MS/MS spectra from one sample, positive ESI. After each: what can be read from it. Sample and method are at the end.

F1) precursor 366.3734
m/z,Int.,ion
366.373,1.00,C24H48NO+ (precursor)
349.347,0.45,C24H45O+ (NH3 lost)
331.336,0.28,C24H43+ (H2O + NH3 lost)
163.148,0.10,C12H19+
149.133,0.23,C11H17+
142.123,0.07,C8H16NO+
139.112,0.08,C9H15O+
137.133,0.07,C10H17+
135.117,0.28,C10H15+
128.107,0.10,C7H14NO+
125.133,0.09,C9H17+
125.096,0.10,C8H13O+
123.117,0.13,C9H15+
121.101,0.21,C9H13+
114.092,0.15,C6H12NO+
111.117,0.29,C8H15+
111.081,0.11,C7H11O+
109.101,0.27,C8H13+
107.086,0.12,C8H11+
100.076,0.15,C5H10NO+
97.101,0.56,C7H13+
97.065,0.11,C6H9O+
95.086,0.36,C7H11+
93.070,0.10,C7H9+
86.060,0.08,C4H8NO+
85.101,0.14,C6H13+
83.086,0.51,C6H11+
81.070,0.31,C6H9+
Best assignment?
C24H48NO+; most likely C24H47NO as [M+H]+. No structure assigned. Confidence 0.93. Eluted at 399 s.

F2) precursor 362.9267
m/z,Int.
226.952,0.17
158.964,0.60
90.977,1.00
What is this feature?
Likely salt cluster ion: C5H5O10Na6+. Confidence 0.94. Eluted at 393 s.

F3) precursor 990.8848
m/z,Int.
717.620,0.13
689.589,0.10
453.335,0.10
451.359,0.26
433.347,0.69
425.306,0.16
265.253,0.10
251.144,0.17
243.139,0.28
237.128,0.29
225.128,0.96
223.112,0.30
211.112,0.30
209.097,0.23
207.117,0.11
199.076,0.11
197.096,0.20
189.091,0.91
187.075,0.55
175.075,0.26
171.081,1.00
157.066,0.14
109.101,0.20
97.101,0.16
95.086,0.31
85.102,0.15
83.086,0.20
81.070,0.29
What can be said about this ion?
Small ions: 109.101 C8H13+, 97.101 C7H13+, 95.086 C7H11+, 85.102 C6H13+, 83.086 C6H11+, 81.070 C6H9+. Formula: undetermined. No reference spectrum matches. Eluted at 420 s.

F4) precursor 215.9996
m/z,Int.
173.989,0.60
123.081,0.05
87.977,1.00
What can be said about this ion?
Losses from the precursor: C2H2O to 173.989. Formula: undetermined. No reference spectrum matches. Eluted at 422 s.

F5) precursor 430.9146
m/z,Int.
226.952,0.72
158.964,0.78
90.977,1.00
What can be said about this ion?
Likely salt cluster ion: C6H6O12Na7+. Confidence 0.84. Eluted at 447 s.

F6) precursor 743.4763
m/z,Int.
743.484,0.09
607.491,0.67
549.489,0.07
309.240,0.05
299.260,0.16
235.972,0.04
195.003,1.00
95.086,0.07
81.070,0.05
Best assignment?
Small ions: 95.086 C7H11+, 81.070 C6H9+. Formula: undetermined. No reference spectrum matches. Eluted at 442 s.

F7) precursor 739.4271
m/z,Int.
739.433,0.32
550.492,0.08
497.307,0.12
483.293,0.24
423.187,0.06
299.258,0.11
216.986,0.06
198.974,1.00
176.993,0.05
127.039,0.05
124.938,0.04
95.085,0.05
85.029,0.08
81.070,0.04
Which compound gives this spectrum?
Small ions: 95.085 C7H11+, 85.029 C4H5O2+. Formula: undetermined. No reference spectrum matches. Eluted at 430 s.

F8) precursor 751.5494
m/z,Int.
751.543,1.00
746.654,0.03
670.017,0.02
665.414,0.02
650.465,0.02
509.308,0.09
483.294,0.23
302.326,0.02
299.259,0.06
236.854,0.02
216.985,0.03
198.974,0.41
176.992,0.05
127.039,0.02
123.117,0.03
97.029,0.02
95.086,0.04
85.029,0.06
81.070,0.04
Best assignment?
Small ions: 123.117 C9H15+, 97.029 C5H5O2+, 95.086 C7H11+, 85.029 C4H5O2+, 81.070 C6H9+. Formula: undetermined. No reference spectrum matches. Eluted at 421 s.

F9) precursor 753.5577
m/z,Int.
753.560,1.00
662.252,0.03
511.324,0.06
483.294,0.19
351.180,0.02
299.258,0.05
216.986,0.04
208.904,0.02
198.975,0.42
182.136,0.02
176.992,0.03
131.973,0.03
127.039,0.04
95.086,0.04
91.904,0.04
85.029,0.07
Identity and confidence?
Small ions: 95.086 C7H11+, 85.029 C4H5O2+. Formula: undetermined. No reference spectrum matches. Eluted at 458 s.

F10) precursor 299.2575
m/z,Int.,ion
299.258,1.00,C18H35O3+ (precursor)
243.234,0.09,
137.132,0.06,C10H17+ (C8H18O3 lost)
123.117,0.10,C9H15+ (C9H20O3 lost)
109.101,0.12,C8H13+ (C10H22O3 lost)
97.102,0.10,C7H13+
95.086,0.25,C7H11+
85.101,0.15,C6H13+
83.086,0.18,C6H11+
81.070,0.17,C6H9+
What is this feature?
Tentatively the lipid MG 15:0 (C18H36O4, [M+H-H2O]+). Confidence 0.63. Eluted at 410 s.

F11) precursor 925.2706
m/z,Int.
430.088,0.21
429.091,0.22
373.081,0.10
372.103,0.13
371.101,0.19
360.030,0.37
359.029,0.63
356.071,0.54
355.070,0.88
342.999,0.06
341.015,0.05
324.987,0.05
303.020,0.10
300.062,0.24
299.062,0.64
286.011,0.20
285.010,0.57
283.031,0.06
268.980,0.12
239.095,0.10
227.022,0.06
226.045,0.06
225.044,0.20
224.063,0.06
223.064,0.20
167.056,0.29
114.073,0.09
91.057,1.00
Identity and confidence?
Reads as siloxane background ion. Confidence 0.95. Eluted at 426 s.

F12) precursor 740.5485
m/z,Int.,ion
551.503,0.64,C35H67O4+ (C3H12NO6P lost)
523.473,1.00,C33H63O4+
299.258,0.14,C18H35O3+
198.975,0.22,
151.149,0.04,C11H19+
137.133,0.06,C10H17+
125.132,0.06,C9H17+
123.117,0.07,C9H15+
111.117,0.08,C8H15+
109.101,0.15,C8H13+
97.101,0.12,C7H13+
95.086,0.24,C7H11+
85.101,0.09,C6H13+
83.086,0.15,C6H11+
81.070,0.20,C6H9+
Which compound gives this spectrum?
Ion formula probably C38H79NO10P+. Confidence 0.72. Eluted at 363 s.

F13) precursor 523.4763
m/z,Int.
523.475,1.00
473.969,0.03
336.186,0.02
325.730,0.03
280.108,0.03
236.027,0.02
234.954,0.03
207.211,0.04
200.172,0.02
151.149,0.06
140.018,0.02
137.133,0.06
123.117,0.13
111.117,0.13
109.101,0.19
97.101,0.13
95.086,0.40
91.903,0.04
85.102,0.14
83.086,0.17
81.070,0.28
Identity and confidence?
Small ions: 151.149 C11H19+, 137.133 C10H17+, 123.117 C9H15+, 111.117 C8H15+, 109.101 C8H13+, 97.101 C7H13+, 95.086 C7H11+, 85.102 C6H13+, 83.086 C6H11+, 81.070 C6H9+. Formula: undetermined. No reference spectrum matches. Eluted at 369 s.

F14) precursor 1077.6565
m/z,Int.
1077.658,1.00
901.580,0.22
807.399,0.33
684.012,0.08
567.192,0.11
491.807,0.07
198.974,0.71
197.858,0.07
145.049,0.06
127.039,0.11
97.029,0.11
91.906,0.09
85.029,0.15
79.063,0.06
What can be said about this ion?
Small ions: 97.029 C5H5O2+, 85.029 C4H5O2+. Formula: undetermined. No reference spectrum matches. Eluted at 462 s.

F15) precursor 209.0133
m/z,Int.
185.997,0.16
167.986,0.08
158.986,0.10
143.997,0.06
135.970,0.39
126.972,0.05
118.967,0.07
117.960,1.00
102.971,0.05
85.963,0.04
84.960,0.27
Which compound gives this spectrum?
Reads as inorganic or metal-containing ion. Confidence 0.80. Eluted at 466 s.

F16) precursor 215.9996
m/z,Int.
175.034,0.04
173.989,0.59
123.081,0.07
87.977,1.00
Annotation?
Losses from the precursor: C2H2O to 173.989. Formula: undetermined. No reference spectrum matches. Eluted at 459 s.

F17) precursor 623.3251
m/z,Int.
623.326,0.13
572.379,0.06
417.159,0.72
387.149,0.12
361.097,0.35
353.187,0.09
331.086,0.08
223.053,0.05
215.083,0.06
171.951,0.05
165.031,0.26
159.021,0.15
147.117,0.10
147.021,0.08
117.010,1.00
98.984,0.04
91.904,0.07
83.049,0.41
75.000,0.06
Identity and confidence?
Small ions: 147.117 C11H15+, 83.049 C5H7O+. Formula: undetermined. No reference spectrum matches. Eluted at 354 s.

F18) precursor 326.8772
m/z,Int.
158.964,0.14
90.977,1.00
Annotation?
Likely salt cluster ion: C2H6O6Cl2Na4K+. Confidence 0.97. Eluted at 426 s.

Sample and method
Species: Bacillus subtilis
Mass spectrometer: Q Exactive
Data set: Bacillus-Fungus interaction IV
Tags: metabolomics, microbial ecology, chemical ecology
